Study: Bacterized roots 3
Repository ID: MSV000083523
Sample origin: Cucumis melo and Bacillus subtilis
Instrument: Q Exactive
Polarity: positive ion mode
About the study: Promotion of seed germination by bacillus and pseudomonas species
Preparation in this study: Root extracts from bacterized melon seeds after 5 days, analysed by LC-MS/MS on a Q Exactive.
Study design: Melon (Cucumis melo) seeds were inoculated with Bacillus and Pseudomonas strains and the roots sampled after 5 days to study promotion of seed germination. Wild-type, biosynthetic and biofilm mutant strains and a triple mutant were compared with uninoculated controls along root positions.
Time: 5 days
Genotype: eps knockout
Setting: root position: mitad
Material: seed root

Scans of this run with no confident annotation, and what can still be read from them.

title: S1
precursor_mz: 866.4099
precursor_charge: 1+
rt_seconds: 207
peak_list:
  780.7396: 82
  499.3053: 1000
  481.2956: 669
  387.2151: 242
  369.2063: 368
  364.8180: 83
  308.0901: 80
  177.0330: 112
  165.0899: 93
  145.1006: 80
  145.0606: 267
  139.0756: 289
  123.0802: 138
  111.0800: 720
Tentative composition C42H64N3O14S+. (p = 0.61).
Annotated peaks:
  111.0800 C7H11O+
  123.0802 C8H11O+
  139.0756 C8H11O2+
  145.0606 C5H9N2O3+
  145.1006 C11H13+
Structure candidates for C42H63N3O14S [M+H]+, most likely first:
  CC(=O)OC(C)(C)C(CC(=O)C(C)(O)C1C(O)CC2(C)C3CC=C4C(CC(O)C(=O)C4(C)C)C3(C)C(=O)CC12C)SCC(NC(=O)CCC(N)C(=O)O)C(=O)NCC(=O)O (in silico), p=15%
  not listed, p=85%

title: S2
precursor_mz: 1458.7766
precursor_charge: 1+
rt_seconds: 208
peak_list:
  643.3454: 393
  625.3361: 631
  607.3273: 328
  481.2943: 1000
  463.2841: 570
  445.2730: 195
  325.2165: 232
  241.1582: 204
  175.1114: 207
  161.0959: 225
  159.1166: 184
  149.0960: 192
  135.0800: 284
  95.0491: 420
[2M+NH4]+ of C38H56O13; a weak lead is Cucurbitacin B 2-O-beta-D-glucoside, CC(=O)OC(C)(C)C=CC(=O)C(C)(O)C1C(O)CC2(C)C3CC=C4C(CC(OC5OC(CO)C(O)C(O)C5O)C(=O)C4(C)C)C3(C)C(=O)CC12C or something close to it. Class: Steroids and steroid derivatives. Another ion of the same compound would help confirm this. (p = 0.56).
Annotated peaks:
  95.0491 C6H7O+
  135.0800 C9H11O+
  149.0960 C10H13O+
  159.1166 C12H15+
  161.0959 C11H13O+
  175.1114 C12H15O+
  241.1582 C17H21O+
  325.2165 C22H29O2+
  445.2730 C30H37O3+
  463.2841 C30H39O4+
  481.2943 C30H41O5+

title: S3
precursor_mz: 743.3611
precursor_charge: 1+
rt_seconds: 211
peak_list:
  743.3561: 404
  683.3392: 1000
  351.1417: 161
Likely Cucurbitacin B 2-O-beta-D-glucoside, CC(=O)OC(C)(C)C=CC(=O)C(C)(O)C1C(O)CC2(C)C3CC=C4C(CC(OC5OC(CO)C(O)C(O)C5O)C(=O)C4(C)C)C3(C)C(=O)CC12C or a close isomer (C38H56O13, [M+Na]+). Class: Steroids and steroid derivatives. (p = 0.71).
Annotated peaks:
  351.1417 C16H24NaO7+
  683.3392 C36H52NaO11+ loss of C2H4O2
  743.3561 precursor
Structure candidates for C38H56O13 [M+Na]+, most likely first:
  Cucurbitacin B 2-O-beta-D-glucoside, CC(=O)OC(C)(C)C=CC(=O)C(C)(O)C1C(O)CC2(C)C3CC=C4C(CC(OC5OC(CO)C(O)C(O)C5O)C(=O)C4(C)C)C3(C)C(=O)CC12C, p=20%
  CC(=O)OC(C)(C)C=CC(=O)C(C)(O)C1C(O)CC2(C)C3CC=C4C(CC5OC6OC(CO)C(O)C(O)C6OC5(O)C4(C)C)C3(C)C(=O)CC12C, p=4%
  not listed, p=76%

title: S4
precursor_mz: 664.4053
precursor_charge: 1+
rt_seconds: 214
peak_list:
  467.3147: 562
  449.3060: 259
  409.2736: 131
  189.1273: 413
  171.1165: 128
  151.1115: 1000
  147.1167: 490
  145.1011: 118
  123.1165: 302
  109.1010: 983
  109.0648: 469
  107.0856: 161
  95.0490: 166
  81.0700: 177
C36H58NO10+; most likely C36H54O10 as [M+NH4]+. No structure assigned. (p = 0.88).
Annotated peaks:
  81.0700 C6H9+
  95.0490 C6H7O+
  107.0856 C8H11+
  109.0648 C7H9O+
  109.1010 C8H13+
  123.1165 C9H15+
  145.1011 C11H13+
  147.1167 C11H15+
  151.1115 C10H15O+
  171.1165 C13H15+
  189.1273 C13H17O+
  409.2736 C27H37O3+
  467.3147 C30H43O4+

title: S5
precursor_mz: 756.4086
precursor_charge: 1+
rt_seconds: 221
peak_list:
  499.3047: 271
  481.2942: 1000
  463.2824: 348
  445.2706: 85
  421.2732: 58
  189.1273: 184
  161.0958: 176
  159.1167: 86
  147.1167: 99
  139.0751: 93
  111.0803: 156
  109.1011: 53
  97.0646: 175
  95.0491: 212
By mass alone: 159.1167 C12H15+, 147.1167 C11H15+, 111.0803 C7H11O+, 109.1011 C8H13+, 97.0646 C6H9O+, 95.0491 C6H7O+. No formula scored well. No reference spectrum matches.

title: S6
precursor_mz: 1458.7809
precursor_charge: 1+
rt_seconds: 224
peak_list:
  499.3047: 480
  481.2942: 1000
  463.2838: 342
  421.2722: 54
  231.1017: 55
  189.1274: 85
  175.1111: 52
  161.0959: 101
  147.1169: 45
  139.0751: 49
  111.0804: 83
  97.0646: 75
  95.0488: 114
[2M+NH4]+ of C38H56O13; a weak lead is Cucurbitacin B 2-O-beta-D-glucoside, CC(=O)OC(C)(C)C=CC(=O)C(C)(O)C1C(O)CC2(C)C3CC=C4C(CC(OC5OC(CO)C(O)C(O)C5O)C(=O)C4(C)C)C3(C)C(=O)CC12C or something close to it. Another ion of the same compound would help confirm this. (p = 0.68).
Annotated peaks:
  95.0488 C6H7O+
  97.0646 C6H9O+
  111.0804 C7H11O+
  139.0751 C8H11O2+
  147.1169 C11H15+
  161.0959 C11H13O+
  175.1111 C12H15O+
  189.1274 C13H17O+
  231.1017 C14H15O3+
  421.2722 C28H37O3+
  463.2838 C30H39O4+
  481.2942 C30H41O5+
  499.3047 C30H43O6+

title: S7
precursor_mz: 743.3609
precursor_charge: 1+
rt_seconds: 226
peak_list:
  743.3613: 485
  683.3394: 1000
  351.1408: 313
Likely Cucurbitacin B 2-O-beta-D-glucoside, CC(=O)OC(C)(C)C=CC(=O)C(C)(O)C1C(O)CC2(C)C3CC=C4C(CC(OC5OC(CO)C(O)C(O)C5O)C(=O)C4(C)C)C3(C)C(=O)CC12C or a close isomer (C38H56O13, [M+Na]+). (p = 0.87).
Annotated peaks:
  351.1408 C16H24NaO7+
  683.3394 C36H52NaO11+ loss of C2H4O2
  743.3613 precursor
Structure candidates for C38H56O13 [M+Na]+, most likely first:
  Cucurbitacin B 2-O-beta-D-glucoside, CC(=O)OC(C)(C)C=CC(=O)C(C)(O)C1C(O)CC2(C)C3CC=C4C(CC(OC5OC(CO)C(O)C(O)C5O)C(=O)C4(C)C)C3(C)C(=O)CC12C, p=49%
  CC(=O)OC(C)(C)C=CC(=O)C(C)(O)C1C(OC2OC(CO)C(O)C(O)C2O)CC2(C)C3CC=C4C(CC(O)C(=O)C4(C)C)C3(C)C(=O)CC12C, p=5%
  CC(=O)OC(C)(C)C=CC(=O)C(C)(O)C1C(O)CC2(C)C3CC=C4C(CC5OC6OC(CO)C(O)C(O)C6OC5(O)C4(C)C)C3(C)C(=O)CC12C, p=5%
  not listed, p=41%

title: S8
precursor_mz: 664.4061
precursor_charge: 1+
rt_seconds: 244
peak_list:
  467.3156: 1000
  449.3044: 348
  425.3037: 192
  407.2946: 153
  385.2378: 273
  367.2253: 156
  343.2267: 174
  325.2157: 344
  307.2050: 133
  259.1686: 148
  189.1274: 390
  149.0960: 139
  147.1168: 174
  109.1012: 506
C36H58NO10+; most likely C36H54O10 as [M+NH4]+. No structure assigned. (p = 0.89).
Annotated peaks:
  109.1012 C8H13+
  147.1168 C11H15+
  149.0960 C10H13O+
  189.1274 C13H17O+
  259.1686 C17H23O2+
  307.2050 C22H27O+
  325.2157 C22H29O2+
  343.2267 C22H31O3+
  367.2253 C24H31O3+
  385.2378 C24H33O4+
  407.2946 C28H39O2+
  425.3037 C28H41O3+
  467.3156 C30H43O4+
Structure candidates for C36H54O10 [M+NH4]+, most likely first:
  CC(C)=CC1CC(C)(O)C2C(CC3(C)C4CC=C5C(CC(OC6OC(CO)C(O)C(O)C6O)C(=O)C5(C)C)C4(C)C(=O)CC23C)O1 (in silico), p=12%
  not listed, p=88%

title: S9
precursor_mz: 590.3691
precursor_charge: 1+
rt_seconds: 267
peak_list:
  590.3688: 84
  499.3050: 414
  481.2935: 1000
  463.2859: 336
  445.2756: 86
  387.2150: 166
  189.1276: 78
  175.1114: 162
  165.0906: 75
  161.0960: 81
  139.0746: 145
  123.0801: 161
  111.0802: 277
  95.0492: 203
[M+NH4]+ of C33H48O8; best candidate, uncertain: CCC(=O)OC(C)(C)C=CC(=O)C(C)(O)C1C(O)CC2(C)C3CC=C4C(CC(O)C(=O)C4(C)C)C3(C)C(=O)CC12C. (p = 0.60).
Annotated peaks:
  95.0492 C6H7O+
  111.0802 C7H11O+
  123.0801 C8H11O+
  139.0746 C8H11O2+
  161.0960 C11H13O+
  165.0906 C10H13O2+
  175.1114 C12H15O+
  189.1276 C13H17O+
  387.2150 C23H31O5+
  463.2859 C30H39O4+
  481.2935 C30H41O5+
  499.3050 C30H43O6+ loss of C3H9NO2
  590.3688 precursor
Structure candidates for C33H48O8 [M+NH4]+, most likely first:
  CCC(=O)OC(C)(C)C=CC(=O)C(C)(O)C1C(O)CC2(C)C3CC=C4C(CC(O)C(=O)C4(C)C)C3(C)C(=O)CC12C, p=60%
  not listed, p=40%

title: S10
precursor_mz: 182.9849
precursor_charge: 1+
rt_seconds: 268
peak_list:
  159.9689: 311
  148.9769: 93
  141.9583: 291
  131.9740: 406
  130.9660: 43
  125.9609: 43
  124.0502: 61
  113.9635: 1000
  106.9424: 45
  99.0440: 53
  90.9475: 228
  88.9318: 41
Reads as inorganic or metal-containing ion. (p = 0.80)

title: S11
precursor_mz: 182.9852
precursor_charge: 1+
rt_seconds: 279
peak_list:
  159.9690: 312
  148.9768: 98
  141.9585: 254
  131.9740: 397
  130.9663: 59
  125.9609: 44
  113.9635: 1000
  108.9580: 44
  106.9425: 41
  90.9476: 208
Reads as inorganic or metal-containing ion. (p = 0.80)

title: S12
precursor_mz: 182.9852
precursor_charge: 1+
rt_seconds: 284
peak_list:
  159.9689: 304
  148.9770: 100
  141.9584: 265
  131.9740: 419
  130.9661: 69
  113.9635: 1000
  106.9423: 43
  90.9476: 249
Reads as iron adduct ion (FeC5H7N2O2+). (p = 0.91)

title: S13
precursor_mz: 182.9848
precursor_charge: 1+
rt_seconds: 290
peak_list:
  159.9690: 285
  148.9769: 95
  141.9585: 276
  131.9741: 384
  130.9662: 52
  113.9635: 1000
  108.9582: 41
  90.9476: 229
Reads as inorganic or metal-containing ion. (p = 0.80)

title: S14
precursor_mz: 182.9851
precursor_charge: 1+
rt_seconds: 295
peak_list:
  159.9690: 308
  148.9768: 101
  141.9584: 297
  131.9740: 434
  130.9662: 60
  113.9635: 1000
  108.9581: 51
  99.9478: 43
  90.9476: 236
Reads as iron adduct ion (FeC5H7N2O2+). (p = 0.91)

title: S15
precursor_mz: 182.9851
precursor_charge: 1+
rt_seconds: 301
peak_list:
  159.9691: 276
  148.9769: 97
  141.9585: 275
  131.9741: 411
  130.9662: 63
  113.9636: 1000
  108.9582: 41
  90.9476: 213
Reads as inorganic or metal-containing ion. (p = 0.80)

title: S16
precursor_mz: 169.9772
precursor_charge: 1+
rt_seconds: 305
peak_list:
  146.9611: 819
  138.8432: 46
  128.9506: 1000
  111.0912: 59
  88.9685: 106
Reads as inorganic or metal-containing ion. (p = 0.80)

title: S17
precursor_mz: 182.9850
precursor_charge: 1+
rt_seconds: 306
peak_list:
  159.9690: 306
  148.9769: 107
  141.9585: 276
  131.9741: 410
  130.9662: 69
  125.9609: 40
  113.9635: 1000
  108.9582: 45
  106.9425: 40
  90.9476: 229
Reads as iron adduct ion (FeC5H7N2O2+). (p = 0.91)

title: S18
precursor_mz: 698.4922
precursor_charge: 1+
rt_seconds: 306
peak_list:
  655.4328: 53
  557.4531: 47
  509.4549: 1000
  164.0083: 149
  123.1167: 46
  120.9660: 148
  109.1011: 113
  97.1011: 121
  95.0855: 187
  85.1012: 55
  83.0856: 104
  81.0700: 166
Tentative composition C35H73NO10P+. (p = 0.57).
Annotated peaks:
  81.0700 C6H9+
  83.0856 C6H11+
  85.1012 C6H13+
  95.0855 C7H11+
  97.1011 C7H13+
  109.1011 C8H13+
  123.1167 C9H15+
  509.4549 C32H61O4+

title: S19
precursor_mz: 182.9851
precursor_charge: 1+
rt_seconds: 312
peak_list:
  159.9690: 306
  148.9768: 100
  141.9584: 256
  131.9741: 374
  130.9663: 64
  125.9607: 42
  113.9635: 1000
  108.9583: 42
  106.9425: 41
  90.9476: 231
Reads as iron adduct ion (FeC5H7N2O2+). (p = 0.91)

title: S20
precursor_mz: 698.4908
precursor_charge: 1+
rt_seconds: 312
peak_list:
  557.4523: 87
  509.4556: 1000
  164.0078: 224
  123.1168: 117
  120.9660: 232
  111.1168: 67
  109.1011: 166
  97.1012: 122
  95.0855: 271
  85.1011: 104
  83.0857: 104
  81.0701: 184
By mass alone: 123.1168 C9H15+, 111.1168 C8H15+, 109.1011 C8H13+, 97.1012 C7H13+, 95.0855 C7H11+, 85.1011 C6H13+, 83.0857 C6H11+, 81.0701 C6H9+. No formula scored well. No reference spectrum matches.

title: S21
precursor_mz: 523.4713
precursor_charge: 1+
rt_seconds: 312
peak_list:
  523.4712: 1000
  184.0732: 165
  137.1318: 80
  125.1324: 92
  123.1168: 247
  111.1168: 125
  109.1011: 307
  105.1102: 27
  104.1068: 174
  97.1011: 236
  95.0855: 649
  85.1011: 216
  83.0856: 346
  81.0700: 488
Tentative composition C33H63O4+. (p = 0.66).
Annotated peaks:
  81.0700 C6H9+
  83.0856 C6H11+
  85.1011 C6H13+
  95.0855 C7H11+
  97.1011 C7H13+
  109.1011 C8H13+
  111.1168 C8H15+
  123.1168 C9H15+
  125.1324 C9H17+
  137.1318 C10H17+
  523.4712 precursor

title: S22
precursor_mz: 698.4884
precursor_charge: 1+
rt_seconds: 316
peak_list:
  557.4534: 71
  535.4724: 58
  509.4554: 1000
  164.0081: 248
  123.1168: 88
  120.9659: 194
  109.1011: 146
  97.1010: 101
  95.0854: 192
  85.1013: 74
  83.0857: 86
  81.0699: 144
By mass alone: 123.1168 C9H15+, 109.1011 C8H13+, 97.1010 C7H13+, 95.0854 C7H11+, 85.1013 C6H13+, 83.0857 C6H11+, 81.0699 C6H9+. No formula scored well. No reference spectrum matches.

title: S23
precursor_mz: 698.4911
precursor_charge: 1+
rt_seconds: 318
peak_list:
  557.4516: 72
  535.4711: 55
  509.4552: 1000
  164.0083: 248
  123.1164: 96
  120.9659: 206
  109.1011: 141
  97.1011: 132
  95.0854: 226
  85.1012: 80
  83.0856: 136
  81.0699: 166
By mass alone: 123.1164 C9H15+, 109.1011 C8H13+, 97.1011 C7H13+, 95.0854 C7H11+, 85.1012 C6H13+, 83.0856 C6H11+, 81.0699 C6H9+. No formula scored well. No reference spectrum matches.

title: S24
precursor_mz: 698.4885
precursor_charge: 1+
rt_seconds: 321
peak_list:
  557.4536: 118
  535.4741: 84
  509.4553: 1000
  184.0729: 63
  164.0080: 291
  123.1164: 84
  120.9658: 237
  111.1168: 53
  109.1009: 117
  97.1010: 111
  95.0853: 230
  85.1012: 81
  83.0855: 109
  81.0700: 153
By mass alone: 123.1164 C9H15+, 111.1168 C8H15+, 109.1009 C8H13+, 97.1010 C7H13+, 95.0853 C7H11+, 85.1012 C6H13+, 83.0855 C6H11+, 81.0700 C6H9+. No formula scored well. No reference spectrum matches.

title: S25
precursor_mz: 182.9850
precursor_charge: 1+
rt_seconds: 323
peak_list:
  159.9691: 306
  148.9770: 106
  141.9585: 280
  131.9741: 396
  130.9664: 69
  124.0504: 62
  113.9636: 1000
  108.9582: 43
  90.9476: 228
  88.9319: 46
Reads as iron adduct ion (FeC5H7N2O2+). (p = 0.91)

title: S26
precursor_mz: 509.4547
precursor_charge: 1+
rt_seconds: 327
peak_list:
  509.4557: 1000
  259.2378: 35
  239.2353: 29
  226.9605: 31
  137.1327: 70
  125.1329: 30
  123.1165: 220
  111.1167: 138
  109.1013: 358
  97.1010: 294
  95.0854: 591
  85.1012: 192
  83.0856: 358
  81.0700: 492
Tentative composition C32H61O4+. (p = 0.81).
Annotated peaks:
  81.0700 C6H9+
  83.0856 C6H11+
  85.1012 C6H13+
  95.0854 C7H11+
  97.1010 C7H13+
  109.1013 C8H13+
  111.1167 C8H15+
  123.1165 C9H15+
  125.1329 C9H17+
  137.1327 C10H17+
  509.4557 precursor

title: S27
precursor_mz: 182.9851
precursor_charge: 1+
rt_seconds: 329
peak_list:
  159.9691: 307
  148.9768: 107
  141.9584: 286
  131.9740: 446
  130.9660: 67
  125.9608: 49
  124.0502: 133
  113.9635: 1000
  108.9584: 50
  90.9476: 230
Reads as inorganic or metal-containing ion. (p = 0.80)

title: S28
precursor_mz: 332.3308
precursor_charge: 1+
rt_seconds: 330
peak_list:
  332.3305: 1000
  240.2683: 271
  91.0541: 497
Likely Benzyl-dimethyl-tetradecylammonium, CCCCCCCCCCCCCC[N+](C)(C)Cc1ccccc1 or a close isomer (C23H42N, [M]+). (p = 0.71).
Annotated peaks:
  91.0541 C7H7+
  240.2683 C16H34N+ loss of C7H8
  332.3305 precursor
Structure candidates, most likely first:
  Benzyl-dimethyl-tetradecylammonium, CCCCCCCCCCCCCC[N+](C)(C)Cc1ccccc1 as [M]+, p=71%
  Piptamine(antibiotic), CCCCCCCCCCCCCCCN(C)Cc1ccccc1 as [M+H]+, p=4%
  N-benzylhexadecan-1-amine, CCCCCCCCCCCCCCCCNCc1ccccc1 as [M+H]+, p=3%
  not listed, p=22%

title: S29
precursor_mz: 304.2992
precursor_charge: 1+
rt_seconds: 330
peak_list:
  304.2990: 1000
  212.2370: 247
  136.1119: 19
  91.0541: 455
C21H38N+; most likely C21H38N as [M]+. No structure assigned. (p = 0.87).
Annotated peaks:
  91.0541 C7H7+
  136.1119 C9H14N+
  212.2370 C14H30N+ loss of C7H8
  304.2990 precursor
Structure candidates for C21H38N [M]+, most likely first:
  Benzododecinium, CCCCCCCCCCCC[N+](C)(C)Cc1ccccc1, p=30%
  benzyl-dodecan-2-yl-dimethylazanium, CCCCCCCCCCC(C)[N+](C)(C)Cc1ccccc1, p=5%
  not listed, p=65%
